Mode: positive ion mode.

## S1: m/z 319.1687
'106.066','7' <C7H8N+>; '107.073','2'; '124.076','6' <C7H10NO+>; '132.083','4' <C9H10N+>; '134.062','17' <C8H8NO+>; '135.069','8'; '136.076','3'; '148.077','100' <C9H10NO+>; '149.083','12'; '166.088','65' <C9H12NO2+>; '167.091','5'; '176.072','16' <C10H10NO2+>; '177.078','4'; '194.083','53' <C10H12NO3+>; '195.086','5'; '231.152','3'; '259.148','5' <C15H19N2O2+ loss of C2H4O2>; '273.163','3'
Call: Ion C17H23N2O4+, likely [M+H]+ of C17H22N2O4; structure open. Estimated probability 0.88. Retention time: 4.3 min.

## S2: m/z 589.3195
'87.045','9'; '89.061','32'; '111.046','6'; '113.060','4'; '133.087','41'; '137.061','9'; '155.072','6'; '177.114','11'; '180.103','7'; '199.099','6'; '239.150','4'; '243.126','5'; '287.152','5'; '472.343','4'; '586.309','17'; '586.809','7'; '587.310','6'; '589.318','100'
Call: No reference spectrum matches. Formula: undetermined. Low-mass fragments fit 111.046 C6H7O2+, 89.061 C4H9O2+, 87.045 C4H7O2+. Possible markers: 89.061 (polyethylene glycol unit). Retention time: 4.3 min.

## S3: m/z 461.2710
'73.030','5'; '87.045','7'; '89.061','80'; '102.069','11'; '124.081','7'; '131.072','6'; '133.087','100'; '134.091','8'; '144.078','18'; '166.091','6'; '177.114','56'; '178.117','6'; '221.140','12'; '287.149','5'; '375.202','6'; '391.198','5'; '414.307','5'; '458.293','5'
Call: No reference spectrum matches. Formula: undetermined. Low-mass fragments fit 89.061 C4H9O2+, 87.045 C4H7O2+. Possible markers: 89.061 (polyethylene glycol unit). Retention time: 4.3 min.

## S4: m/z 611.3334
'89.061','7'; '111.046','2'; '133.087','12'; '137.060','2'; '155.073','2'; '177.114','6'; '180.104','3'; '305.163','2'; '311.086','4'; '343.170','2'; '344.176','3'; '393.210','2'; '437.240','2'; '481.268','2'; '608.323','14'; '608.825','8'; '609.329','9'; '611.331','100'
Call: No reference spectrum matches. Formula: undetermined. Low-mass fragments fit 111.046 C6H7O2+, 89.061 C4H9O2+. Possible markers: 89.061 (polyethylene glycol unit). Retention time: 4.3 min.

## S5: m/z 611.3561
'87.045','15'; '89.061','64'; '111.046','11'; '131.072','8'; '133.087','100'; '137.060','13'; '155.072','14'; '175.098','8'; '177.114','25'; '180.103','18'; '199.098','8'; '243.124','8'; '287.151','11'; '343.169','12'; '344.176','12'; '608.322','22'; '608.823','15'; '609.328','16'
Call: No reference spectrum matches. Formula: undetermined. Low-mass fragments fit 111.046 C6H7O2+, 89.061 C4H9O2+, 87.045 C4H7O2+. Possible markers: 89.061 (polyethylene glycol unit). Retention time: 4.4 min.

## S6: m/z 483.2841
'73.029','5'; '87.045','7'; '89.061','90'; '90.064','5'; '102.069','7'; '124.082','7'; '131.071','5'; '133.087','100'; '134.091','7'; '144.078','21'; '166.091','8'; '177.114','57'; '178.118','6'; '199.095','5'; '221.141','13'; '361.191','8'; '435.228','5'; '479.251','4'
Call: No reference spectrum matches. Formula: undetermined. Low-mass fragments fit 89.061 C4H9O2+, 87.045 C4H7O2+. Possible markers: 89.061 (polyethylene glycol unit). Retention time: 4.4 min.

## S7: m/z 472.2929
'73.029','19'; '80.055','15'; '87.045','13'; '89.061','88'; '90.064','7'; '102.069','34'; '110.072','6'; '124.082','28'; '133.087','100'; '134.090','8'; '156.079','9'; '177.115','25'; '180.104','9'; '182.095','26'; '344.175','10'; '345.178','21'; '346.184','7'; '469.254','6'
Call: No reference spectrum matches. Formula: undetermined. Low-mass fragments fit 89.061 C4H9O2+, 87.045 C4H7O2+, 73.029 C3H5O2+. Possible markers: 89.061 (polyethylene glycol unit). Retention time: 4.4 min.

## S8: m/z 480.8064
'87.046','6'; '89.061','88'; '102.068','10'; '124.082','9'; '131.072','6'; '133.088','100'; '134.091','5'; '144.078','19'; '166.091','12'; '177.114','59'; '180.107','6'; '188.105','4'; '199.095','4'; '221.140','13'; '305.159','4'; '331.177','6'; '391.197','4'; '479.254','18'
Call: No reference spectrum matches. Formula: undetermined. Low-mass fragments fit 89.061 C4H9O2+, 87.046 C4H7O2+. Possible markers: 89.061 (polyethylene glycol unit). Retention time: 4.4 min.

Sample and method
Source: Homo sapiens
Acquired on: maXis
Method: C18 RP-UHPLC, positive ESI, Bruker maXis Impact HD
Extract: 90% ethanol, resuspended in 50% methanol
Material: feces (swab extract)
Dataset: feeding study
